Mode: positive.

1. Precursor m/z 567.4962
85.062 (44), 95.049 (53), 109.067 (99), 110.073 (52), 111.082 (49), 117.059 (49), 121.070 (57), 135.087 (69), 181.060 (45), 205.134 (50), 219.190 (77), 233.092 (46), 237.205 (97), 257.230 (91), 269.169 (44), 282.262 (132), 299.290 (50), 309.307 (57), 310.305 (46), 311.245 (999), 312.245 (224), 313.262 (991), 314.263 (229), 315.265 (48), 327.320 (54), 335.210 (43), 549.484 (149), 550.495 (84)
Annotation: Losses from the precursor: H2O to 549.484. By mass alone: 95.049 C6H7O+. It comes off at 303 s.

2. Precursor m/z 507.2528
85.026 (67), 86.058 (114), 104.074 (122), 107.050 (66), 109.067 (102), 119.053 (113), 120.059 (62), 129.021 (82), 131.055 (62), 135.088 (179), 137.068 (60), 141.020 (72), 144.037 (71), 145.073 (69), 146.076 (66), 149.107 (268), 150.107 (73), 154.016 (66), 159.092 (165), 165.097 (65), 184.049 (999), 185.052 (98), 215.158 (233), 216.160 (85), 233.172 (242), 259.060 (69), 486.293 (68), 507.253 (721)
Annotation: By mass alone: 159.092 C10H11N2+, 107.050 C7H7O+. Possible markers: 159.092 (tryptophan immonium). It comes off at 188 s.

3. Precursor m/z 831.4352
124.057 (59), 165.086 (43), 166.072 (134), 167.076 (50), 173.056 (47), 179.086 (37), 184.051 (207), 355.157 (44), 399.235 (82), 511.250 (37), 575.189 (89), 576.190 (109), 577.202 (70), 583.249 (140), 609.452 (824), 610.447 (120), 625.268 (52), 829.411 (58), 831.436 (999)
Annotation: By mass alone: 173.056 C6H9N2O4+, 166.072 C6H8N5O+. It comes off at 411 s.

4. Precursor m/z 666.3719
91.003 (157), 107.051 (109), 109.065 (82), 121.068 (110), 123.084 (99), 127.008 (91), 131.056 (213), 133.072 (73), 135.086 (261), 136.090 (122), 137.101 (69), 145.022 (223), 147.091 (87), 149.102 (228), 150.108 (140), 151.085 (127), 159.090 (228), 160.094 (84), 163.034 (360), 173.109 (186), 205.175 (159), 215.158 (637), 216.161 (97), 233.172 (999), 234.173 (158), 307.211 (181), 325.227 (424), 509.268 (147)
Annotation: By mass alone: 109.065 C7H9O+. It comes off at 183 s.

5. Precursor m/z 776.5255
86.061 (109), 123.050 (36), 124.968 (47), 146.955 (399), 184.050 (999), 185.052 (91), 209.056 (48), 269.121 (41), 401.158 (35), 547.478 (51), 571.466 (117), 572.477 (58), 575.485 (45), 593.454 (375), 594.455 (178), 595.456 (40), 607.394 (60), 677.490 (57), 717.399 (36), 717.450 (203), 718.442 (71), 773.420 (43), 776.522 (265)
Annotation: Losses from the precursor: C3H9N to 717.450. By mass alone: 86.061 C4H8NO+. It comes off at 353 s.

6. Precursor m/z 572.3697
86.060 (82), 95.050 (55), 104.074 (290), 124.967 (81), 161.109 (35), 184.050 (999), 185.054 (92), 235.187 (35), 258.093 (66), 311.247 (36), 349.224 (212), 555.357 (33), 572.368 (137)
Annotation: By mass alone: 95.050 C6H7O+, 86.060 C4H8NO+. It comes off at 208 s.

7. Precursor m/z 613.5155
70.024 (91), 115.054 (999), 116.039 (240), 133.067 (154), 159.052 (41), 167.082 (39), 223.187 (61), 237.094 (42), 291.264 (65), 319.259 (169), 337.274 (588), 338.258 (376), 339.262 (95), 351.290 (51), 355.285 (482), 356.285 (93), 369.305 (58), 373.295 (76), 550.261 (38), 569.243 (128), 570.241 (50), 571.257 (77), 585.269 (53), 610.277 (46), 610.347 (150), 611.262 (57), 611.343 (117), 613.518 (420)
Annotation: Ranked ion formulas (unconfirmed): C35H69N2O6+ (score 0.14, explains 42%). By mass alone: 115.054 C9H7+. It comes off at 225 s.

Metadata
Organism or sample type: Pseudo-nitzschia multistriata
Mass spectrometer: impact HD
Study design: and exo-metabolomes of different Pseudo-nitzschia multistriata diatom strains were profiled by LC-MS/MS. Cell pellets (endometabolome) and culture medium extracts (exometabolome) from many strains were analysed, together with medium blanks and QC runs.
Material: cells (endometabolome)
Dataset: Pseudo-nitzschia multistriata
Tags: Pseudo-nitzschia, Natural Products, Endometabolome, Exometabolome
